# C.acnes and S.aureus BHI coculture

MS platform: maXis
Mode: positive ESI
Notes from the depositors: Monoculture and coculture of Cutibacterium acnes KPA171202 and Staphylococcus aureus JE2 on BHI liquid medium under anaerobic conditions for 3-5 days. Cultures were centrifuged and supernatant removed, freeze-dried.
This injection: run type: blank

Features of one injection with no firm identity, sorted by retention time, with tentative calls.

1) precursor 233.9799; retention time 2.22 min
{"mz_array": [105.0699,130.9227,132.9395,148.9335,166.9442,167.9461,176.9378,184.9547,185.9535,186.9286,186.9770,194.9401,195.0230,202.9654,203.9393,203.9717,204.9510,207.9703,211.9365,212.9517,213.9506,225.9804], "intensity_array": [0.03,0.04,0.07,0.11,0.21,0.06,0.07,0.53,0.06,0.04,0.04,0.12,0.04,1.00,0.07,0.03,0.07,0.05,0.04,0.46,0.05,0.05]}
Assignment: Likely inorganic or metal-containing ion.

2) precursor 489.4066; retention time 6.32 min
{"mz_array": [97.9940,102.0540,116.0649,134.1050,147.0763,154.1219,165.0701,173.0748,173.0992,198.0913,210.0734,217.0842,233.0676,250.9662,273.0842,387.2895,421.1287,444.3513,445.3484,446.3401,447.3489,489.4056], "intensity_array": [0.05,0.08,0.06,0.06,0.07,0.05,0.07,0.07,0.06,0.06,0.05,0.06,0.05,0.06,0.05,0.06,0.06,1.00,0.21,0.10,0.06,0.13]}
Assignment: By mass alone: 154.1219 C9H16NO+, 102.0540 C4H8NO2+.

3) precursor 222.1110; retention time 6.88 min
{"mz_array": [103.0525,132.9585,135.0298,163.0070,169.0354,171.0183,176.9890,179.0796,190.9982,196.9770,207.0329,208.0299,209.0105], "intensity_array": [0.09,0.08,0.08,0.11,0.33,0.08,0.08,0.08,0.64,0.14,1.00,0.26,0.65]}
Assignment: Likely siloxane background ion.

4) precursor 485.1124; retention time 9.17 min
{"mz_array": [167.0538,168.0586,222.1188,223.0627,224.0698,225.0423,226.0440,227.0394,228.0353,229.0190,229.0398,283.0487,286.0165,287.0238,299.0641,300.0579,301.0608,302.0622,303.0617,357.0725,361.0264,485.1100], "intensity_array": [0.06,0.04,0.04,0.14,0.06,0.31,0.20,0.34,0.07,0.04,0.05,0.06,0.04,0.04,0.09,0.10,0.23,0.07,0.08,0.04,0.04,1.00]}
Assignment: Tentative composition C23H21F3N2NaO3S+. This ion alone may not settle the call.
Annotated peaks: m/z 167.0538 C6H12FO2S+ | m/z 168.0586 C7H9F2NNa+ | m/z 223.0627 C12H9FN2Na+ | m/z 226.0440 C9H8F3NNaO+ | m/z 227.0394 C8H7F3N2NaO+ | m/z 300.0579 C18H9F2NNa+ | m/z 485.1100 C23H21F3N2NaO3S+ precursor

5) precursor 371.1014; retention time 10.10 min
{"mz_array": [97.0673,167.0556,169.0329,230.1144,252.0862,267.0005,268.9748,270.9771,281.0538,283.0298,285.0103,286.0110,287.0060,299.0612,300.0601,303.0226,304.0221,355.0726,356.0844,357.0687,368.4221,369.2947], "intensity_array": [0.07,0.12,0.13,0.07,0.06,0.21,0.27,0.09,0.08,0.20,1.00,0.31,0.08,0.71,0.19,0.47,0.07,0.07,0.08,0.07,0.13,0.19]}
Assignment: Likely siloxane background ion.

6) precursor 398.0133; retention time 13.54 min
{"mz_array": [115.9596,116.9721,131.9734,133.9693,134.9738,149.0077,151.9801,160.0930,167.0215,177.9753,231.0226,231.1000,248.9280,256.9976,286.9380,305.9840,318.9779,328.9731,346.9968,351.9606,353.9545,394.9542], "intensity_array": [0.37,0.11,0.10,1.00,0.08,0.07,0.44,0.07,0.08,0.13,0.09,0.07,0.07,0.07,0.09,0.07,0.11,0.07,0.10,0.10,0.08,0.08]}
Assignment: Likely inorganic or metal-containing ion.

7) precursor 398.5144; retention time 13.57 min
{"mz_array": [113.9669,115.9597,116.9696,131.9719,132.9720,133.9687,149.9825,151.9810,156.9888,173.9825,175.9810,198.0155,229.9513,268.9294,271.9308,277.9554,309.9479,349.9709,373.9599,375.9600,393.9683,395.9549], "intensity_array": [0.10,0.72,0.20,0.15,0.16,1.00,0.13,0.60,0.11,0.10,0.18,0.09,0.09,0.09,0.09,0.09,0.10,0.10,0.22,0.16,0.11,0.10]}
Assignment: Likely inorganic or metal-containing ion.

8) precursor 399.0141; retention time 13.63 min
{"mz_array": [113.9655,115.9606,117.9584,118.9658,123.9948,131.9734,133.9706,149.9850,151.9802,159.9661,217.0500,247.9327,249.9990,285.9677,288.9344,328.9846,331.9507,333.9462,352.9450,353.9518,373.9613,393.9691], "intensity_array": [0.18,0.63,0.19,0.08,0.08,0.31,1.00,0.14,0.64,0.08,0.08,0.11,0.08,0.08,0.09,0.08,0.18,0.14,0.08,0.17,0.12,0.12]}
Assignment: Likely inorganic or metal-containing ion.
